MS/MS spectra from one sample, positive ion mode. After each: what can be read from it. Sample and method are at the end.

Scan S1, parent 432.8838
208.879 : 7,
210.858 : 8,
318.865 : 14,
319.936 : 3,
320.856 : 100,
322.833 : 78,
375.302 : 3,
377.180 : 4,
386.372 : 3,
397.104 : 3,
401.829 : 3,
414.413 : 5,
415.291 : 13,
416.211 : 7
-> Reads as inorganic or metal-containing ion. This scan alone may not settle the call. (p = 0.78). Eluted at 31.8 min.

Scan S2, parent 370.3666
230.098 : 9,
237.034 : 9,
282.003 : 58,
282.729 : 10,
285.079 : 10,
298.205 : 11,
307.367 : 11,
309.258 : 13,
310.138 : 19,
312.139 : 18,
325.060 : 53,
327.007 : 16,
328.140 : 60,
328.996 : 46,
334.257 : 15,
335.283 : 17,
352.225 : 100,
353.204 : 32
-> Best ion formula, uncertain: C23H48NO2+. Much of the strong signal is not assigned to this ion. Eluted at 31.8 min.

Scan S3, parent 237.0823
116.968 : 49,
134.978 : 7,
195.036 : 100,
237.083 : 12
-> Probably not a sample metabolite as such: calcium adduct ion, CaC8H21O3S+. (p = 0.93). Eluted at 31.9 min.

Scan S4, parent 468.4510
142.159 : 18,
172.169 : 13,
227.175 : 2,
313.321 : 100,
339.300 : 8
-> Best ion formula, uncertain: C28H58N3O2+. (p = 0.62). Eluted at 31.9 min.
Annotated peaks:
- 339.300 C20H39N2O2+
- 313.321 C19H41N2O+
- 172.169 C10H22NO+
- 142.159 C9H20N+

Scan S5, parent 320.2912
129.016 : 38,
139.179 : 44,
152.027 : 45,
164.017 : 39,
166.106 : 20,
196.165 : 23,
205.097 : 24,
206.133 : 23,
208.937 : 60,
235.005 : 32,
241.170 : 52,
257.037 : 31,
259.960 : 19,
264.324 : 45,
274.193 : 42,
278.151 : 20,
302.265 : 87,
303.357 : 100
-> Best ion formula, uncertain: C19H39NNaO+. Another ion of the same compound would help confirm this. Much of the strong signal is not assigned to this ion. Eluted at 32.0 min.

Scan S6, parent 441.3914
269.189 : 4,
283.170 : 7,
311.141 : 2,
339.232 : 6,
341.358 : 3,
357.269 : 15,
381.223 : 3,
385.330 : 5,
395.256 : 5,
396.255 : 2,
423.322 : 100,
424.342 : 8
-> Best ion formula, uncertain: C27H53O4+. This scan alone may not settle the call. Much of the strong signal is not assigned to this ion. Eluted at 32.0 min.

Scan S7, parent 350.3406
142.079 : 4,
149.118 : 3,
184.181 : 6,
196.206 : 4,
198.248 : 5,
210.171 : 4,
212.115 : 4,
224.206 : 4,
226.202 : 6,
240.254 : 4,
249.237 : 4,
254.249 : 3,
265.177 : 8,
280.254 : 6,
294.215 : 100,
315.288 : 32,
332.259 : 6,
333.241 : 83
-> Composition C23H44NO+; not identified further. This scan alone may not settle the call. Much of the strong signal is not assigned to this ion. Eluted at 32.0 min.

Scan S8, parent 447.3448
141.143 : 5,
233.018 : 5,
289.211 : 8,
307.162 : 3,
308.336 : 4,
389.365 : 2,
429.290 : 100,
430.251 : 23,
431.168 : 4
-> Best ion formula, uncertain: C28H47O4+. This scan alone may not settle the call. Much of the strong signal is not assigned to this ion. Eluted at 32.0 min.

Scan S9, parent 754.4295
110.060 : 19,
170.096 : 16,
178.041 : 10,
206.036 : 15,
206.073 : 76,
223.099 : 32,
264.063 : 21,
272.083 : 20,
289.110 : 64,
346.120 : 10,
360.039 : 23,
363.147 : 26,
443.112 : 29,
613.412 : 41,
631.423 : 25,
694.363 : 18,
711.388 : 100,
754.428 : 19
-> Mass differences fit C2H8NO4P to 613.412. Fragments with one fitting formula: 170.096 C12H12N+, 110.060 C6H8NO+. Formula: undetermined. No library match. Eluted at 32.1 min.

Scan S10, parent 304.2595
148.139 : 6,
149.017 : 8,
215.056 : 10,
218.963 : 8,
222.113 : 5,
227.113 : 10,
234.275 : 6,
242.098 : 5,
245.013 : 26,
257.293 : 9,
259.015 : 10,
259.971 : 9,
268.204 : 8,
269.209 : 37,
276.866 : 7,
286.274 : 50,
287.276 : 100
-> Composition C18H35NNaO+; not identified further. Another ion of the same compound would help confirm this. Much of the strong signal is not assigned to this ion. Eluted at 32.1 min.

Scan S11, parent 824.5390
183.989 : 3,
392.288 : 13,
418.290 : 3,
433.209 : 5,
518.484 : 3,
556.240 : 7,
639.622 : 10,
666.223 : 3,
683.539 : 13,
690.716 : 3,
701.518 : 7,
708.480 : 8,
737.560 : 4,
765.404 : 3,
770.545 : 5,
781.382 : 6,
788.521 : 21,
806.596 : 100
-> Composition C45H79NO10P+; not identified further. This scan alone may not settle the call. Much of the strong signal is not assigned to this ion. Eluted at 32.2 min.

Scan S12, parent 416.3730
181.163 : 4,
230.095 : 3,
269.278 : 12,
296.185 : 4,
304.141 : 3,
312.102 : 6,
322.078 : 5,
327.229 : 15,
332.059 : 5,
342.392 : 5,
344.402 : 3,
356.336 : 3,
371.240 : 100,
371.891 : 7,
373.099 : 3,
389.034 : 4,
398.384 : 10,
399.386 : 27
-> Best ion formula, uncertain: C24H50NO4+. This scan alone may not settle the call. Much of the strong signal is not assigned to this ion. Eluted at 32.2 min.

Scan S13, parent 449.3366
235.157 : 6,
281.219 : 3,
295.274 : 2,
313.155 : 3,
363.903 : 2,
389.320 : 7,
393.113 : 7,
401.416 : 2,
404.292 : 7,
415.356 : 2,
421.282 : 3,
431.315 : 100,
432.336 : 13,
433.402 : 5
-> Best ion formula, uncertain: C26H45N2O4+. This scan alone may not settle the call. Much of the strong signal is not assigned to this ion. Eluted at 32.2 min.

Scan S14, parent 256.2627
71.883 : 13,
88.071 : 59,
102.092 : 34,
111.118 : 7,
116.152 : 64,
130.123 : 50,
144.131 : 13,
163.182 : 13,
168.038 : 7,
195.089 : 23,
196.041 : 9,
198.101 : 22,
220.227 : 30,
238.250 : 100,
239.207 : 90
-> Ion C16H34NO+, likely [M+H]+ of C16H33NO; structure open. Eluted at 32.3 min.

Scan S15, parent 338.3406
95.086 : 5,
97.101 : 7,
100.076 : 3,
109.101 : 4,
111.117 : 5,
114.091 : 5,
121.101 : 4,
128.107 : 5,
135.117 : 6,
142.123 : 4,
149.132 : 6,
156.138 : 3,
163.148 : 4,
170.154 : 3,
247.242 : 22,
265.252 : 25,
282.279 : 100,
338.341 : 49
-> Ion C22H44NO+, likely [M+H]+ of C22H43NO; structure open. (p = 0.95). Eluted at 32.4 min.
Annotated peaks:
- 338.341 C22H44NO+ (precursor)
- 282.279 C18H36NO+ (loss of C4H8)
- 265.252 C18H33O+ (loss of C4H11N)
- 163.148 C12H19+
- 149.132 C11H17+
- 135.117 C10H15+
- 128.107 C7H14NO+
- 121.101 C9H13+
- 114.091 C6H12NO+
- 111.117 C8H15+
- 109.101 C8H13+
- 97.101 C7H13+
- 95.086 C7H11+
Possible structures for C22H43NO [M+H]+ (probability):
- N-tert-butyloctadec-9-enamide, CCCCCCCCC=CCCCCCCCC(=O)NC(C)(C)C 0.12
- something else 0.88

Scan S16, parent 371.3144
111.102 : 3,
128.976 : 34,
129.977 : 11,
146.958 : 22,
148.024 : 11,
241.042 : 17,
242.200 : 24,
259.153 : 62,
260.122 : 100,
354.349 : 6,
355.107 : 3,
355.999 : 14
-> Composition C22H43O4+; not identified further. This scan alone may not settle the call. Much of the strong signal is not assigned to this ion. Eluted at 32.4 min.

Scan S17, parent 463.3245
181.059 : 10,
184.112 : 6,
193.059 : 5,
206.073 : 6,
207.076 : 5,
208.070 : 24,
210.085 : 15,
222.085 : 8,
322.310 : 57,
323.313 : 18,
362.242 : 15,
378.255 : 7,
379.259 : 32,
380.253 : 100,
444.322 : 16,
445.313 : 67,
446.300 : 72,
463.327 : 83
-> Mass differences fit NH3 to 446.300. Formula candidates: C23H44N4NaO4+ (score 0.38, explains 90%). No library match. Eluted at 32.5 min.

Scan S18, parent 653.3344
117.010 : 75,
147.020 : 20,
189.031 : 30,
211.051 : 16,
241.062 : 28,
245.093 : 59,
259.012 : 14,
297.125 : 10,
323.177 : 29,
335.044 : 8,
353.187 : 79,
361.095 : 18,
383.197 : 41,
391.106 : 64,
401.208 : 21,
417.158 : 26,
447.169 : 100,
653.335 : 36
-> Best ion formula, uncertain: C34H55O8P2+. (p = 0.57). Eluted at 32.6 min.
Annotated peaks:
- 653.335 C34H55O8P2+ (precursor)
- 447.169 C20H33O7P2+
- 417.158 C19H31O6P2+
- 391.106 C16H25O7P2+
- 383.197 C20H32O5P+
- 361.095 C15H23O6P2+
- 353.187 C19H30O4P+
- 335.044 C12H17O7P2+
- 323.177 C18H28O3P+
- 297.125 C15H22O4P+
- 259.012 C6H13O7P2+
- 245.093 C11H18O4P+
- 241.062 C11H14O4P+
- 211.051 C10H12O3P+
- 189.031 C7H10O4P+
- 147.020 C5H8O3P+

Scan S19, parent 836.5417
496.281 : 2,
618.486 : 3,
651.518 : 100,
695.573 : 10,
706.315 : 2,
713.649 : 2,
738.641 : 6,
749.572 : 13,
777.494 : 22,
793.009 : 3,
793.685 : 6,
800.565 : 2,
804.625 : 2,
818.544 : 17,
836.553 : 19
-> A weak lead: PS 40:6, C46H78NO10P, [M+H]+. This scan alone may not settle the call. (p = 0.69). Eluted at 32.7 min.
Annotated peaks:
- 777.494 C43H72NO9P+•
- 651.518 C39H71O7+

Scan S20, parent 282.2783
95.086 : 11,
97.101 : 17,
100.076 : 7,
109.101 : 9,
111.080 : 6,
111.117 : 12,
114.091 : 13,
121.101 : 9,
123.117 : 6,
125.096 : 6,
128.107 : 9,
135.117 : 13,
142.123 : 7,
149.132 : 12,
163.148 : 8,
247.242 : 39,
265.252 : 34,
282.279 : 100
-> A weak lead: FA 18:1 amide, C18H35NO, [M+H]+. (p = 0.53). Eluted at 32.8 min.
Annotated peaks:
- 282.279 C18H36NO+ (precursor)
- 265.252 C18H33O+ (loss of NH3)
- 247.242 C18H31+ (loss of H2O + NH3)
- 149.132 C11H17+
- 142.123 C8H16NO+
- 135.117 C10H15+
- 128.107 C7H14NO+
- 125.096 C8H13O+
- 123.117 C9H15+
- 121.101 C9H13+
- 114.091 C6H12NO+
- 111.117 C8H15+
- 111.080 C7H11O+
- 109.101 C8H13+
- 100.076 C5H10NO+
- 97.101 C7H13+
- 95.086 C7H11+

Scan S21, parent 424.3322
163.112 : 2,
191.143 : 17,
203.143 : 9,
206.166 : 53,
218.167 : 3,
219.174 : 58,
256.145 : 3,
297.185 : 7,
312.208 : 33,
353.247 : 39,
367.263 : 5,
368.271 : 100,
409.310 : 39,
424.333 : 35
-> Mass differences fit C4H8 to 368.271. Formula candidates: C25H47NO2P+ (score 0.17, explains 100%); C27H42N3O+ (score 0.15, explains 96%). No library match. Eluted at 33.0 min.

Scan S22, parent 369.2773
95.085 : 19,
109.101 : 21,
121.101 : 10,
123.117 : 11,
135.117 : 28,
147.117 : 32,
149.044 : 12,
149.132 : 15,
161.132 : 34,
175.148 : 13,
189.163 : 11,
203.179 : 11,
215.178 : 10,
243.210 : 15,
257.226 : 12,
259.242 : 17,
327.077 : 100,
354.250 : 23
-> Best ion formula, uncertain: C25H37O2+. This scan alone may not settle the call. (p = 0.81). Eluted at 33.1 min.
Annotated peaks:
- 259.242 C19H31+
- 257.226 C19H29+
- 243.210 C18H27+
- 215.178 C16H23+
- 203.179 C15H23+
- 189.163 C14H21+
- 175.148 C13H19+
- 161.132 C12H17+
- 149.132 C11H17+
- 147.117 C11H15+
- 135.117 C10H15+
- 123.117 C9H15+
- 121.101 C9H13+
- 109.101 C8H13+
- 95.085 C7H11+
Possible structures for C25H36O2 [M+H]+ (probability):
- Variecolin, C=C(C)C1CCC2(C)CCC3(C)CC4C(C)CC(=O)C4C(C=O)=CCC3C12 0.18
- something else 0.82

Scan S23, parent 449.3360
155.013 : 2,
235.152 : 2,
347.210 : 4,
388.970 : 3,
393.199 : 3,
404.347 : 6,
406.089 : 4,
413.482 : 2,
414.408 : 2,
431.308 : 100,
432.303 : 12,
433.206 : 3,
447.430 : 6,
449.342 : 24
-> Best ion formula, uncertain: C26H45N2O4+. This scan alone may not settle the call. Much of the strong signal is not assigned to this ion. Eluted at 33.2 min.

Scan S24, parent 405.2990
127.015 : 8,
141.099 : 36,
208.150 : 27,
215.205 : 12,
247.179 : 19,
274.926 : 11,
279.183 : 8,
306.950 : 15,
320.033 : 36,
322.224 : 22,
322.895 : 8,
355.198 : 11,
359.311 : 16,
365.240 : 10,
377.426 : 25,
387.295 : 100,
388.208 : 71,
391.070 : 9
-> Best ion formula, uncertain: C25H41O4+. This scan alone may not settle the call. Much of the strong signal is not assigned to this ion. Eluted at 33.3 min.

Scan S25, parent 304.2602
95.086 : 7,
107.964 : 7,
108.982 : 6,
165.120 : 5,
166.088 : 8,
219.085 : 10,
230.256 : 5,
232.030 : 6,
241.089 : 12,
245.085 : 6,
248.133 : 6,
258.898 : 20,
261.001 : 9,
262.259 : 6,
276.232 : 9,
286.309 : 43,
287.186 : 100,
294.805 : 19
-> Best ion formula, uncertain: C18H35NNaO+. Another ion of the same compound would help confirm this. Much of the strong signal is not assigned to this ion. Eluted at 33.3 min.

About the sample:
Sample origin: Mus musculus
Acquired on: LTQ Orbitrap Velos
Sample: strain: C57BL/6J; extract: MPLEx chloroform/methanol, lipid phase; treatment: mock (PBS); method: LC-MS/MS lipidomics, positive mode, C18 150 mm; time: 1 days; material: brain cortex
Data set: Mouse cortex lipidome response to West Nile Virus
